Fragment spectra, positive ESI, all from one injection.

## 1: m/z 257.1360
strong (>30%): 183.0993 [C8H16NaO3+ loss of C3H6O2] 257.1358 [C11H22NaO5+ (precursor)]
medium (5-30%): 95.0491 [C6H7O+] 99.0440 [C5H7O2+] 102.0914 135.0804 [C9H11O+] 177.0909 223.0966 239.1264 [C11H20NaO4+ loss of H2O] 241.1073
C11H22NaO5+; most likely C11H22O5 as [M+Na]+. No structure assigned. A better scan would help confirm this. RT 94 s.

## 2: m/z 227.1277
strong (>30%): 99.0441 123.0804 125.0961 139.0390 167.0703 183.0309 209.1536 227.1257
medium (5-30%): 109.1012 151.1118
Fragments with one fitting formula: 109.1012 C8H13+. RT 95 s.

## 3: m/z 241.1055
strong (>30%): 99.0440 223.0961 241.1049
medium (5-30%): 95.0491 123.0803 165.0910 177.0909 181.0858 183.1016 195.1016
Losses from the precursor: H2O to 223.0961. Ranked ion formulas (unconfirmed): C12H17O5+, score 0.85. Top candidate: [M+H]+ of C12H16O5. Assuming C12H17O5+: assigned ions: 223.0961 C12H15O4+, 195.1016 C11H15O3+, 183.1016 C10H15O3+, 181.0858 C10H13O3+, 177.0909 C11H13O2+, 165.0910 C10H13O2+, 123.0803 C8H11O+, 99.0440 C5H7O2+, 95.0491 C6H7O+. RT 95 s.

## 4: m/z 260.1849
strong (>30%): 95.0492 [C6H7O+] 97.0648 [C6H9O+] 99.0441 [C5H7O2+] 123.0804 [C8H11O+] 129.0546 [C6H9O3+] 139.0753 [C8H11O2+] 165.0913 [C10H13O2+ loss of C3H13NO2] 167.0704 207.1016 225.1123
C13H26NO4+; most likely C13H22O4 as [M+NH4]+. No structure assigned. A better scan would help confirm this. RT 95 s.

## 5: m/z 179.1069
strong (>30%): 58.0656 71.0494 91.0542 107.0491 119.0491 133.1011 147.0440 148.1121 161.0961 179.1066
Losses from the precursor: H2O to 161.0961, CH2O2 to 133.1011. Fragments with one fitting formula: 133.1011 C10H13+, 91.0542 C7H7+, 71.0494 C4H7O+, 58.0656 C3H8N+. Often a marker: 91.0542 (benzyl or tropylium); isomers are possible. RT 95 s.

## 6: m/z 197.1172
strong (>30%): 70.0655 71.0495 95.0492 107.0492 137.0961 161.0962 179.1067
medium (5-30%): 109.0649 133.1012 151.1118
Losses from the precursor: H2O to 179.1067, 2 H2O to 161.0962, C2H4O2 to 137.0961, CH2O2 + H2O to 133.1012. Fragments with one fitting formula: 133.1012 C10H13+, 71.0495 C4H7O+. RT 96 s.

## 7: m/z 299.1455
strong (>30%): 89.0598 [C4H9O2+] 299.1454 [C13H24NaO6+ (precursor)]
medium (5-30%): 133.0859 [C6H13O3+] 177.1122 [C8H17O4+] 251.1254 [C12H20NaO4+ loss of CH4O2] 281.1357 [C13H22NaO5+ loss of H2O] 283.1749
weak (<5%): 87.0442 [C4H7O2+] 257.0109 282.1390
C13H24NaO6+; most likely C13H24O6 as [M+Na]+. No structure assigned. A better scan would help confirm this. RT 96 s.

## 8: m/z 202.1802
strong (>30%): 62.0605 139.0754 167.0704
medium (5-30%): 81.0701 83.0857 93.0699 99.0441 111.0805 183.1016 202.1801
Tentative composition C11H24NO2+. Some main peaks are unassigned, so the spectrum may be mixed. RT 96 s.

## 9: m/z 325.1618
strong (>30%): 325.1614 [C15H26NaO6+ (precursor)]
medium (5-30%): 307.1504 [C15H24NaO5+ loss of H2O]
weak (<5%): 139.0387 [C7H7O3+] 307.1154 308.1550
Tentative composition C15H26NaO6+. RT 96 s.

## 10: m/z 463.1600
strong (>30%): 85.0286 [C4H5O2+] 103.0390 [C4H7O3+] 127.0390 [C6H7O3+] 145.0496 [C6H9O4+] 205.0473 [C9H10NaO4+] 463.1576 [C21H28NaO10+ (precursor)]
medium (5-30%): 97.0285 [C5H5O2+] 109.0285 [C6H5O2+] 163.0602 [C6H11O5+] 249.0756 [C13H13O5+]
[M+Na]+ of C21H28O10; best candidate, uncertain: COc1cc(C(O)C(CO)Oc2c(OC)cc(C(O)C(O)CO)cc2OC)ccc1O. A better scan would help confirm this. RT 97 s.
Chance of each structure for C21H28O10 [M+Na]+: COc1cc(C(O)C(CO)Oc2c(OC)cc(C(O)C(O)CO)cc2OC)ccc1O, p=0.50; something else, p=0.50

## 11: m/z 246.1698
strong (>30%): 124.0871 165.0911 [C10H13O2+ loss of C2H11NO2] 183.1018 [C10H15O3+ loss of C2H9NO] 193.0861 211.0967
medium (5-30%): 99.0442 [C5H7O2+] 123.0805 [C8H11O+] 125.0598 [C7H9O2+] 151.0755 [C9H11O2+ loss of C3H13NO2] 223.0556
C12H24NO4+; most likely C12H20O4 as [M+NH4]+. No structure assigned. RT 98 s.

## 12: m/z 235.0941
strong (>30%): 235.0942 [C11H16NaO4+ (precursor)]
medium (5-30%): 98.9754 128.9859 157.0862 [C8H13O3+ loss of C3H3NaO] 183.0653 [C9H11O4+ loss of C2H5Na] 185.0811 [C9H13O4+ loss of C2H3Na] 193.1385 199.0965 [C10H15O4+ loss of CHNa] 202.0497 211.0547
Tentative composition C11H16NaO4+. RT 98 s.

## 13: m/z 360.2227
strong (>30%): 87.0442 [C4H7O2+] 181.0496 [C9H9O4+]
medium (5-30%): 89.0599 [C4H9O2+] 131.0704 [C6H11O3+] 217.0387 219.1228
weak (<5%): 113.0598 155.0704 [C8H11O3+] 163.0755 [C10H11O2+] 199.0598
Tentative composition C14H34NO9+. RT 98 s.

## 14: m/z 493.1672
strong (>30%): 205.0473 [C9H10NaO4+] 493.1681 [C22H30NaO11+ (precursor)]
medium (5-30%): 206.0510 266.0763 [C11H15NaO6+•]
weak (<5%): 127.0395 185.0811 208.0972 267.0817 281.1348
C22H30NaO11+; most likely C22H30O11 as [M+Na]+. No structure assigned. A better scan would help confirm this. RT 99 s.
Chance of each structure for C22H30O11 [M+Na]+: COc1cc(C(O)C(CO)Oc2c(OC)cc(C(O)C(O)CO)cc2OC)cc(OC)c1O (in silico), p=0.16; something else, p=0.84

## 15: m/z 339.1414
strong (>30%): 339.1420 [C15H24NaO7+ (precursor)]
medium (5-30%): 239.0888 [C10H16NaO5+] 321.1308 [C15H22NaO6+ loss of H2O]
weak (<5%): 102.0916 139.0383 [C7H7O3+] 153.0551 [C8H9O3+] 185.0810 [C9H13O4+] 217.0387 287.0442 315.0389
Tentative composition C15H24NaO7+. RT 99 s.

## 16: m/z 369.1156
strong (>30%): 145.0860 [C7H13O3+] 369.1153 [C15H22NaO9+ (precursor)]
medium (5-30%): 71.0494 [C4H7O+] 127.0755 [C7H11O2+] 131.0703 [C6H11O3+] 137.0598 [C8H9O2+] 167.0705 [C9H11O3+] 191.0913 [C8H15O5+]
weak (<5%): 185.0812 [C9H13O4+] 335.1346
C15H22NaO9+; most likely C15H22O9 as [M+Na]+. No structure assigned. A better scan would help confirm this. RT 100 s.

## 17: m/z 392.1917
strong (>30%): 163.0755 [C10H11O2+] 167.0704 [C9H11O3+] 195.1016 [C11H15O3+] 213.1123 [C11H17O4+]
medium (5-30%): 107.0492 [C7H7O+] 135.0805 [C9H11O+] 137.0598 [C8H9O2+] 149.0235 [C8H5O3+] 168.0737 214.1156
[M+NH4]+ of C17H26O9; a weak lead is Dihydrosyringin, COc1cc(CCCO)cc(OC)c1OC1OC(CO)C(O)C(O)C1O or something close to it. RT 100 s.
Chance of each structure for C17H26O9 [M+NH4]+: Dihydrosyringin, COc1cc(CCCO)cc(OC)c1OC1OC(CO)C(O)C(O)C1O, p=0.62; something else, p=0.38

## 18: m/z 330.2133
strong (>30%): 87.0442 [C4H7O2+]
medium (5-30%): 131.0705 [C6H11O3+] 175.0966 [C8H15O4+] 185.0810 203.0587 263.1488 [C12H23O6+ loss of CH9NO2]
weak (<5%): 88.0475 89.0598 157.0856 221.0666
Tentative composition C13H32NO8+. This ion alone may not settle the call. RT 100 s.

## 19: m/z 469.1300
strong (>30%): 251.1256 [C12H20NaO4+] 469.1324 [C19H26NaO12+ (precursor)]
medium (5-30%): 102.0914 168.1744 181.0499 [C9H9O4+] 192.0782 [C11H12O3+•] 209.0800 [C11H13O4+] 241.1414 [C11H22NaO4+] 269.1353 [C12H22NaO5+] 407.1316 [C18H24NaO9+ loss of CH2O3]
C19H26NaO12+; most likely C19H26O12 as [M+Na]+. No structure assigned. RT 100 s.
Chance of each structure for C19H26O12 [M+Na]+: COc1cc(OC2OC(COC(=O)CC(C)(O)CC(=O)O)C(O)C(O)C2O)ccc1O, p=0.28; something else, p=0.72

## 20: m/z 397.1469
strong (>30%): 397.1469 [C17H26NaO9+ (precursor)]
medium (5-30%): 167.0704 [C9H11O3+] 234.0863 [C11H15NaO4+•] 235.0940 [C11H16NaO4+]
weak (<5%): 185.0422 [C6H10NaO5+] 219.0622 [C10H12NaO4+] 236.0975 345.1341 366.1281 367.1362 [C16H24NaO8+ loss of CH2O]
[M+Na]+ of C17H26O9; a weak lead is Dihydrosyringin, COc1cc(CCCO)cc(OC)c1OC1OC(CO)C(O)C(O)C1O or something close to it. RT 100 s.
Chance of each structure for C17H26O9 [M+Na]+: Dihydrosyringin, COc1cc(CCCO)cc(OC)c1OC1OC(CO)C(O)C(O)C1O, p=0.41; something else, p=0.59

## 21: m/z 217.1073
strong (>30%): 69.0702 [C5H9+] 143.0704 [C7H11O3+ loss of C3H6O2] 183.1017
medium (5-30%): 97.0649 [C6H9O+] 99.0441 [C5H7O2+] 125.0598 [C7H9O2+ loss of C3H8O3] 161.0810 [C7H13O4+ loss of C3H4O] 165.0911 199.0965 [C10H15O4+ loss of H2O] 217.1071 [C10H17O5+ (precursor)]
The ion is C10H17O5+. RT 101 s.

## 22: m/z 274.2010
strong (>30%): 95.0492 [C6H7O+] 99.0441 [C5H7O2+] 109.0649 [C7H9O+] 153.0912 211.1331 [C12H19O3+ loss of C2H9NO]
medium (5-30%): 111.0805 [C7H11O+] 151.1118 221.1175 239.0928 274.2014 [C14H28NO4+ (precursor)]
The ion is C14H28NO4+. A better scan would help confirm this. RT 101 s.

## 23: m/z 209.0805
strong (>30%): 178.0626 [C10H10O3+•] 194.0575 [C10H10O4+•] 209.0802 [C11H13O4+ (precursor)]
medium (5-30%): 125.0599 [C7H9O2+ loss of C4H4O2] 149.0962 151.0755 [C9H11O2+ loss of C2H2O2] 166.0626 [C9H10O3+•] 179.0341 [C9H7O4+ loss of C2H6] 181.0861 [C10H13O3+ loss of CO] 195.0608
Tentative composition C11H13O4+. RT 102 s.

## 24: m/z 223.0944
strong (>30%): 136.1121 223.0945 [C10H16NaO4+ (precursor)]
medium (5-30%): 87.0442 [C4H7O2+] 95.0492 [C6H7O+] 99.0441 [C5H7O2+] 123.0805 [C8H11O+] 151.0755 [C9H11O2+ loss of CH5NaO2] 165.0912 [C10H13O2+ loss of H3NaO2] 205.1221 206.1174
C10H16NaO4+; most likely C10H16O4 as [M+Na]+. No structure assigned. A better scan would help confirm this. RT 103 s.

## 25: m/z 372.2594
strong (>30%): 89.0598 [C4H9O2+] 133.0860 [C6H13O3+] 327.2012 [C14H31O8+ loss of C2H7N]
medium (5-30%): 145.0862 [C7H13O3+] 177.1123 [C8H17O4+] 328.2047 372.2575 [C16H38NO8+ (precursor)]
weak (<5%): 134.0892 185.0807 [C9H13O4+] 239.1499 [C10H23O6+]
C16H38NO8+; most likely C16H34O8 as [M+NH4]+. No structure assigned. Class: Organooxygen compounds. RT 104 s.
Chance of each structure for C16H34O8 [M+NH4]+: CCOCCOCCOCCOCCOCCOCCOCCO, p=0.30; CCC(O)COCCOCCOCCOCCOCCOCCO, p=0.05; something else, p=0.65

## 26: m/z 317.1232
strong (>30%): 102.0914 194.0574 [C10H10O4+•] 197.0809 [C10H13O4+] 209.0811 [C11H13O4+] 265.1433
medium (5-30%): 99.0441 [C5H7O2+] 123.1169 [C9H15+] 149.0599 [C9H9O2+] 167.0704 [C9H11O3+] 263.0915 [C14H15O5+ loss of 3 H2O]
C14H21O8+; most likely C14H20O8 as [M+H]+. No structure assigned. RT 104 s.

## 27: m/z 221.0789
strong (>30%): 221.0788 [C10H14NaO4+ (precursor)]
medium (5-30%): 133.1012 161.0963 175.0279 175.0754 175.1119 203.1066
weak (<5%): 95.0494 [C6H7O+] 119.0854 [C9H11+] 163.0751 [C10H11O2+ loss of H3NaO2]
Tentative composition C10H14NaO4+. RT 106 s.

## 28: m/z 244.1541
strong (>30%): 81.0701 [C6H9+] 95.0492 [C6H7O+] 99.0441 [C5H7O2+] 101.0597 [C5H9O2+] 107.0856 [C8H11+] 123.0805 [C8H11O+] 149.0962 [C10H13O+ loss of C2H9NO3] 167.1068 [C10H15O2+ loss of C2H7NO2] 207.1381 209.1173 [C12H17O3+ loss of H2O + NH3]
C12H22NO4+; most likely C12H18O4 as [M+NH4]+. No structure assigned. RT 106 s.

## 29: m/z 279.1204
strong (>30%): 95.0492 [C6H7O+] 99.0441 [C5H7O2+] 109.0648 [C7H9O+] 123.0419 [C5H8NaO2+] 123.0807 [C8H11O+] 135.0806 [C9H11O+] 167.0683 [C7H12NaO3+] 181.0858 [C10H13O3+ loss of C3H7NaO2] 223.0948 [C10H16NaO4+ loss of C3H4O] 263.1260
C13H20NaO5+; most likely C13H20O5 as [M+Na]+. No structure assigned. A better scan would help confirm this. RT 107 s.

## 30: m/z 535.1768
strong (>30%): 535.1791 [C24H32NaO12+ (precursor)]
medium (5-30%): 167.0706 [C9H11O3+] 217.0869 [C13H13O3+] 219.1018 [C13H15O3+] 231.1017 [C14H15O3+] 249.1120 [C14H17O4+] 251.1250 [C12H20NaO4+] 307.1149 [C14H20NaO6+] 349.1286 [C18H21O7+] 350.1315
C24H32NaO12+; most likely C24H32O12 as [M+Na]+. No structure assigned. A better scan would help confirm this. RT 107 s.

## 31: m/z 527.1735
strong (>30%): 267.1202 [C12H20NaO5+] 283.1515 [C13H24NaO5+] 527.1738 [C22H32NaO13+ (precursor)]
medium (5-30%): 140.0682 185.0811 [C9H13O4+] 220.0712 [C10H13NaO4+•] 221.0783 [C10H14NaO4+] 317.1382 329.0849 465.1739 [C21H30NaO10+ loss of CH2O3]
Tentative composition C22H32NaO13+. RT 108 s.

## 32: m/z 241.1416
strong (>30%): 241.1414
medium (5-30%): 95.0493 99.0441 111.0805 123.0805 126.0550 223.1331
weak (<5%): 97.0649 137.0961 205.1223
Not annotated. RT 109 s.

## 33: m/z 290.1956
strong (>30%): 123.0441 [C7H7O2+] 139.0391 [C7H7O3+] 183.1017 237.1122 290.1964 [C14H28NO5+ (precursor)]
medium (5-30%): 99.0442 [C5H7O2+] 123.0806 [C8H11O+] 209.1173 [C12H17O3+ loss of C2H11NO2] 209.1537 [C13H21O2+ loss of CH7NO3] 255.1227
Tentative composition C14H28NO5+. This ion alone may not settle the call. RT 109 s.

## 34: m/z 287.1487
strong (>30%): 163.0755 167.0704 [C9H11O3+] 195.1016 [C11H15O3+ loss of C3H8O3] 213.1122 [C11H17O4+ loss of C3H6O2]
medium (5-30%): 107.0492 [C7H7O+] 135.0805 [C9H11O+] 168.0737 193.0861 [C11H13O3+ loss of C3H10O3] 207.1381 [C13H19O2+ loss of CH4O4] 211.0967 [C11H15O4+ loss of C3H8O2]
C14H23O6+; most likely C14H22O6 as [M+H]+. No structure assigned. RT 109 s.
Chance of each structure for C14H22O6 [M+H]+: COc1cc(CCCO)cc(OC)c1OC(CO)CO, p=0.14; something else, p=0.86

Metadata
Organism: Homo sapiens
Acquired on: Q Exactive
Extract: ethanol-water (9:1)
Time: day 1
Material: arm skin swab
Method: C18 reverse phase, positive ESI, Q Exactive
Tags: SEED, untargeted metabolomics, fecal
